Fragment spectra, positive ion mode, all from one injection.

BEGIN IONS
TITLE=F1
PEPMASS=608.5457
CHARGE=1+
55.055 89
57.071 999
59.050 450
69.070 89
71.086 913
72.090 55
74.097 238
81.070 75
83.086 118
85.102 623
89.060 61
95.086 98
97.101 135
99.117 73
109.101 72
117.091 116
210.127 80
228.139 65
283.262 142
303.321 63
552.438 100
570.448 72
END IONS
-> Low-mass fragments fit 117.091 C6H13O2+, 109.101 C8H13+, 99.117 C7H15+, 97.101 C7H13+, 95.086 C7H11+, 89.060 C4H9O2+, 85.102 C6H13+, 83.086 C6H11+, 74.097 C4H12N+, 69.070 C5H9+. Formula: undetermined. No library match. Retention time: 744 s.

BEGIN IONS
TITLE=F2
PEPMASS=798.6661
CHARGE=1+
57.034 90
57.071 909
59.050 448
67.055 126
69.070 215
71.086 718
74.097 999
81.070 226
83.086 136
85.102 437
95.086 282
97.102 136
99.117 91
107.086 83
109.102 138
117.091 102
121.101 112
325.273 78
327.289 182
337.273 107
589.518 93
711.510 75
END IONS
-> Low-mass fragments fit 117.091 C6H13O2+, 109.102 C8H13+, 107.086 C8H11+, 99.117 C7H15+, 97.102 C7H13+, 95.086 C7H11+, 85.102 C6H13+, 83.086 C6H11+, 81.070 C6H9+. Formula: undetermined. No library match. Retention time: 743 s.

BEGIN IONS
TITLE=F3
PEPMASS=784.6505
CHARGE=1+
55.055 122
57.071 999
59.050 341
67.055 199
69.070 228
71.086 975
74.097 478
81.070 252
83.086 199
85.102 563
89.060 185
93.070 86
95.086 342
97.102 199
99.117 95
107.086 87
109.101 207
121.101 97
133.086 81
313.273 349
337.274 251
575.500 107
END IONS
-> Ion formula probably C42H90NO11+. (p = 0.59). Retention time: 738 s.
Peak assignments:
  337.274 = C21H37O3+
  313.273 = C19H37O3+
  109.101 = C8H13+
  107.086 = C8H11+
  99.117 = C7H15+
  97.102 = C7H13+
  95.086 = C7H11+
  93.070 = C7H9+
  85.102 = C6H13+
  83.086 = C6H11+
  81.070 = C6H9+
  71.086 = C5H11+
  69.070 = C5H9+
  67.055 = C5H7+
  59.050 = C3H7O+
  57.071 = C4H9+
  55.055 = C4H7+

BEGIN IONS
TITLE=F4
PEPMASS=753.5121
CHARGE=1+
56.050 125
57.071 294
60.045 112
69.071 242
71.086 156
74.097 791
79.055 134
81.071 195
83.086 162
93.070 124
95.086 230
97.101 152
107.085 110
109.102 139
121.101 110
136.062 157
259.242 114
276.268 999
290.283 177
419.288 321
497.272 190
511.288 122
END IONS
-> Low-mass fragments fit 136.062 C5H6N5+, 109.102 C8H13+, 107.085 C8H11+, 97.101 C7H13+, 95.086 C7H11+, 93.070 C7H9+, 83.086 C6H11+, 71.086 C5H11+. Formula: undetermined. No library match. Retention time: 740 s.

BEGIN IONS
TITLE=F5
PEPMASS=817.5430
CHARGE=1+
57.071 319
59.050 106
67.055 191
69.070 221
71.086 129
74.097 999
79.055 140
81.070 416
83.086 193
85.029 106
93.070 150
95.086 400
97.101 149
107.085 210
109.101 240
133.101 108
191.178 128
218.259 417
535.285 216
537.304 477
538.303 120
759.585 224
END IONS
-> Low-mass fragments fit 109.101 C8H13+, 107.085 C8H11+, 97.101 C7H13+, 95.086 C7H11+, 93.070 C7H9+, 85.029 C4H5O2+, 83.086 C6H11+, 81.070 C6H9+, 79.055 C6H7+, 71.086 C5H11+, 69.070 C5H9+, 67.055 C5H7+. Formula: undetermined. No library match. Retention time: 733 s.

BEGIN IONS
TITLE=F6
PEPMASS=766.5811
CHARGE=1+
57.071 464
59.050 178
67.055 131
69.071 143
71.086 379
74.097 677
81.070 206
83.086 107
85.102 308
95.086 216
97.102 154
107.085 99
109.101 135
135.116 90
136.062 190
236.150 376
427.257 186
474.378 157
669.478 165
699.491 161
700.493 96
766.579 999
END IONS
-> Low-mass fragments fit 136.062 C5H6N5+, 109.101 C8H13+, 107.085 C8H11+, 97.102 C7H13+, 95.086 C7H11+, 85.102 C6H13+, 83.086 C6H11+, 67.055 C5H7+. Formula: undetermined. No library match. Retention time: 734 s.

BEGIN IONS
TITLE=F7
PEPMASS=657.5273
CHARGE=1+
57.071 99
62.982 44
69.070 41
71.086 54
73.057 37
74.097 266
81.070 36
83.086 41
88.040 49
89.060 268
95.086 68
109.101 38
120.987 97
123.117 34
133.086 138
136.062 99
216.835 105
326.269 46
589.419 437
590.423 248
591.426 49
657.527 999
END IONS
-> Ion formula C36H74NaO8+; adduct and structure open. This ion alone may not settle the call. Retention time: 744 s.

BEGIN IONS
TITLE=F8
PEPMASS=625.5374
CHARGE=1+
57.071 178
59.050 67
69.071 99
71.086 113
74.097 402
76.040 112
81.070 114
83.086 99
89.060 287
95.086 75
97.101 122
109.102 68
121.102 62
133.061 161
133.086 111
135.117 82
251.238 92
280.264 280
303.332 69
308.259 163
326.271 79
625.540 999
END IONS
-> Low-mass fragments fit 109.102 C8H13+, 97.101 C7H13+, 89.060 C4H9O2+, 83.086 C6H11+, 81.070 C6H9+. Formula: undetermined. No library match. Retention time: 736 s.

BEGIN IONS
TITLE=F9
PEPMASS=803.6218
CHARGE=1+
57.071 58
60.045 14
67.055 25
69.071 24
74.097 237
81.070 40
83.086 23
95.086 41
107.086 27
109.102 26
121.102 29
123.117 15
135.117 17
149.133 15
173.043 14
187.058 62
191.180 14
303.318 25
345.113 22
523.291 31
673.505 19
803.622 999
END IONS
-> Low-mass fragments fit 149.133 C11H17+, 109.102 C8H13+, 107.086 C8H11+, 95.086 C7H11+, 83.086 C6H11+, 81.070 C6H9+. Formula: undetermined. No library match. Retention time: 738 s.

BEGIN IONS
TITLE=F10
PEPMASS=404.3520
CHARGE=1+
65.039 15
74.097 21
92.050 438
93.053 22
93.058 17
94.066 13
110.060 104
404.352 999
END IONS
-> Tentatively pyridin-3-ylmethyl icosanoate, CCCCCCCCCCCCCCCCCCCC(=O)OCc1cccnc1 or a related isomer (C26H45NO2, [M+H]+). (p = 0.51). Retention time: 745 s.
Peak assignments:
  404.352 = C26H46NO2+ precursor
  110.060 = C6H8NO+
  92.050 = C6H6N+
  74.097 = C4H12N+
Chance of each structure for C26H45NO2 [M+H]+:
  pyridin-3-ylmethyl icosanoate, CCCCCCCCCCCCCCCCCCCC(=O)OCc1cccnc1 (0.28)
  none of these (0.72)

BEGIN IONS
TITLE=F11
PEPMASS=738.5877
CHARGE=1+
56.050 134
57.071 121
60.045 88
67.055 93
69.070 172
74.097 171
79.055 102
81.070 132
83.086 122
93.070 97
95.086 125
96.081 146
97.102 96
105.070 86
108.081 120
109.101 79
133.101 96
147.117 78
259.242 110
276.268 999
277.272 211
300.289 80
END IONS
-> Ion formula probably C43H80NO8+. (p = 0.81). Retention time: 734 s.
Peak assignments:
  300.289 = C18H38NO2+
  276.268 = C19H34N+
  259.242 = C19H31+
  109.101 = C8H13+
  108.081 = C7H10N+
  105.070 = C8H9+
  97.102 = C7H13+
  96.081 = C6H10N+
  95.086 = C7H11+
  93.070 = C7H9+
  83.086 = C6H11+
  81.070 = C6H9+
  79.055 = C6H7+
  74.097 = C4H12N+
  69.070 = C5H9+
  67.055 = C5H7+
  60.045 = C2H6NO+
  57.071 = C4H9+
  56.050 = C3H6N+

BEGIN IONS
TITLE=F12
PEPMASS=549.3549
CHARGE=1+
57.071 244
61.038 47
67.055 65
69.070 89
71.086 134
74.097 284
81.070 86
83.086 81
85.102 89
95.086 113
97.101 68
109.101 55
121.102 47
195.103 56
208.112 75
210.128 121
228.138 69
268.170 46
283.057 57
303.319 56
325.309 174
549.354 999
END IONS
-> Low-mass fragments fit 109.101 C8H13+, 97.101 C7H13+, 95.086 C7H11+, 85.102 C6H13+, 83.086 C6H11+, 81.070 C6H9+, 71.086 C5H11+, 69.070 C5H9+. Formula: undetermined. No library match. Retention time: 737 s.

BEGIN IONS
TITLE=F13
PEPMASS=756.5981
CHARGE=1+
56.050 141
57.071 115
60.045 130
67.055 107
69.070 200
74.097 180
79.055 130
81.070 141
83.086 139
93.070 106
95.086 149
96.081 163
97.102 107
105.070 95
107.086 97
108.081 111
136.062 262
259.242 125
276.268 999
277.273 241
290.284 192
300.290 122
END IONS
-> Probably HexCer 37:2;O3, C43H81NO9, as [M+H]+. (p = 0.86). Retention time: 738 s.
Peak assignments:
  300.290 = C18H38NO2+
  290.284 = C20H36N+
  276.268 = C19H34N+
  259.242 = C19H31+
  108.081 = C7H10N+
  107.086 = C8H11+
  105.070 = C8H9+
  97.102 = C7H13+
  96.081 = C6H10N+
  95.086 = C7H11+
  93.070 = C7H9+
  83.086 = C6H11+
  81.070 = C6H9+
  79.055 = C6H7+
  74.097 = C4H12N+
  69.070 = C5H9+
  67.055 = C5H7+
  60.045 = C2H6NO+
  57.071 = C4H9+
  56.050 = C3H6N+

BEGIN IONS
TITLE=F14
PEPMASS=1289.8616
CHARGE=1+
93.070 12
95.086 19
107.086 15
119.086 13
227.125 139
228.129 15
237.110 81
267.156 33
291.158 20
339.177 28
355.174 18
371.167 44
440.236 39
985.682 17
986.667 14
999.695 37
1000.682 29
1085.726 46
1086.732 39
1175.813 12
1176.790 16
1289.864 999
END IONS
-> Low-mass fragments fit 119.086 C9H11+, 107.086 C8H11+, 95.086 C7H11+, 93.070 C7H9+. Formula: undetermined. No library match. Retention time: 735 s.

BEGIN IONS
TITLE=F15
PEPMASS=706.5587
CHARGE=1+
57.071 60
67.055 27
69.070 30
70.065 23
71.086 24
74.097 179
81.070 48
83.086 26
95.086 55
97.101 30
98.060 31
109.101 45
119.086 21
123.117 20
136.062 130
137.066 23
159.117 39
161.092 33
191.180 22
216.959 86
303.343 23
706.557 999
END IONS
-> Low-mass fragments fit 161.092 C6H13N2O3+, 136.062 C5H6N5+, 119.086 C9H11+, 109.101 C8H13+, 98.060 C5H8NO+, 97.101 C7H13+, 95.086 C7H11+, 81.070 C6H9+, 70.065 C4H8N+. Formula: undetermined. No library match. Retention time: 745 s.

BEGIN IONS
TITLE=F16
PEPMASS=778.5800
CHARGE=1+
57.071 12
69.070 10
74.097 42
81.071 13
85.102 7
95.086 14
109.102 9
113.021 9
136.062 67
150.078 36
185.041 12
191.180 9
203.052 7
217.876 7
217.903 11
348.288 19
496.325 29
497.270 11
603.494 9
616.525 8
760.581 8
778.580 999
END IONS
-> Ion formula C43H81NNaO9+; adduct and structure open. This ion alone may not settle the call. (p = 0.93). Retention time: 737 s.
Peak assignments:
  778.580 = C43H81NNaO9+ precursor
  496.325 = C25H47NNaO7+
  348.288 = C20H39NNaO2+
  203.052 = C6H12NaO6+
  191.180 = C14H23+
  185.041 = C6H10NaO5+
  113.021 = C3H6NaO3+
  109.102 = C8H13+
  95.086 = C7H11+
  85.102 = C6H13+
  81.071 = C6H9+
  74.097 = C4H12N+
  69.070 = C5H9+
  57.071 = C4H9+

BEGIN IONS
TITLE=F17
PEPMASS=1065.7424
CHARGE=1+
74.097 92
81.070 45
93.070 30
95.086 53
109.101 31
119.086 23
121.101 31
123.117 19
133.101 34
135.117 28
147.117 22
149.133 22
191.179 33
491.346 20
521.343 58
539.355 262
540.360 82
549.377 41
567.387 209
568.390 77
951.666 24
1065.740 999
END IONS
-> Low-mass fragments fit 149.133 C11H17+, 119.086 C9H11+, 109.101 C8H13+, 95.086 C7H11+, 93.070 C7H9+, 81.070 C6H9+. Formula: undetermined. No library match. Retention time: 740 s.

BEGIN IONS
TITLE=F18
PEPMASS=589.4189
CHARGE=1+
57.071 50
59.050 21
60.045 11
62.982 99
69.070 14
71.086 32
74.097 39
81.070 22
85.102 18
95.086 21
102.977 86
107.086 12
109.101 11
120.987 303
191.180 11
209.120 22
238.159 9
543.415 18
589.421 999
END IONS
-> Low-mass fragments fit 95.086 C7H11+, 85.102 C6H13+, 81.070 C6H9+, 74.097 C4H12N+. Formula: undetermined. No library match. Retention time: 743 s.

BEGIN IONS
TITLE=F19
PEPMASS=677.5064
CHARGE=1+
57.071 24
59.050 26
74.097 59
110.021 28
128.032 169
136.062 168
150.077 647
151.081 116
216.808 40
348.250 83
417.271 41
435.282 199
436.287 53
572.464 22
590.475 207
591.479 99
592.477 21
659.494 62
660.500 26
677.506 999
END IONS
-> C37H70N2NaO7+; most likely C37H70N2O7 as [M+Na]+. No structure assigned. A better scan would help confirm this. (p = 0.93). Retention time: 736 s.
Peak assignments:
  677.506 = C37H70N2NaO7+ precursor
  590.475 = C34H65NNaO5+
  435.282 = C22H40N2NaO5+
  128.032 = C3H7NNaO3+
  110.021 = C3H5NNaO2+
  74.097 = C4H12N+
  59.050 = C3H7O+
Chance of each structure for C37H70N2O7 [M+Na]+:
  CC(C)CCCCCCCCCCCC(=O)OC(CCCCCCCCCCCC(C)C)CC(=O)NCC(=O)NC(CO)C(=O)O (0.43)
  NAGlySer 15:0/17:0, CCCCCCCCCCCCCCC(=O)OC(CCCCCCCC)CCCCCCCC(=O)NCC(=O)NC(CO)C(=O)O (0.06)
  CCCC(C)CCCCCCCCCC(CC(=O)NCC(=O)NC(CO)C(=O)O)OC(=O)CCCCCCCCCCCC(C)C (0.04)
  none of these (0.47)

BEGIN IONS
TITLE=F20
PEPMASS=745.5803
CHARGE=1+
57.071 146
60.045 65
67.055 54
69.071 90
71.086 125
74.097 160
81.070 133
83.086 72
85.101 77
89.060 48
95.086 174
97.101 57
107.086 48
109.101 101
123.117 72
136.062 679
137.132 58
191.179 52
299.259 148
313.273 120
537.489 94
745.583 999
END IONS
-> Low-mass fragments fit 137.132 C10H17+, 136.062 C5H6N5+, 109.101 C8H13+, 107.086 C8H11+, 97.101 C7H13+, 95.086 C7H11+, 89.060 C4H9O2+, 85.101 C6H13+, 81.070 C6H9+, 67.055 C5H7+. Formula: undetermined. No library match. Retention time: 739 s.

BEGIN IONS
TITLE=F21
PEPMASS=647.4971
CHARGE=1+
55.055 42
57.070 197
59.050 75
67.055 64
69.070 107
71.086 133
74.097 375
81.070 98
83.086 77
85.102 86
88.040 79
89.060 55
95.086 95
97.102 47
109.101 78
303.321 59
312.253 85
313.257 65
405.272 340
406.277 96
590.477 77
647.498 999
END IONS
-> Low-mass fragments fit 109.101 C8H13+, 97.102 C7H13+, 95.086 C7H11+, 89.060 C4H9O2+, 88.040 C3H6NO2+, 85.102 C6H13+, 83.086 C6H11+, 81.070 C6H9+. Formula: undetermined. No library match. Retention time: 739 s.

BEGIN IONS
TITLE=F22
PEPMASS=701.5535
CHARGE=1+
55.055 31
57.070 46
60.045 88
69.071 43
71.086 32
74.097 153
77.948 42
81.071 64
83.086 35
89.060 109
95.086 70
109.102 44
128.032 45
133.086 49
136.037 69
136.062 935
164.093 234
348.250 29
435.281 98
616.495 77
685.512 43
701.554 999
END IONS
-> Low-mass fragments fit 164.093 C7H10N5+, 136.062 C5H6N5+, 95.086 C7H11+, 89.060 C4H9O2+. Formula: undetermined. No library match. Retention time: 740 s.

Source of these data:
Source given for the study: environmental samples
Mass spectrometer: Q Exactive HF
Preparation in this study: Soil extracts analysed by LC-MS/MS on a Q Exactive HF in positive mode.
Method: positive mode LC-MS/MS, Q Exactive HF
Material: forest soil
Setting: forest
Project: Tuebingen Forest Soil Meta-Metabolome
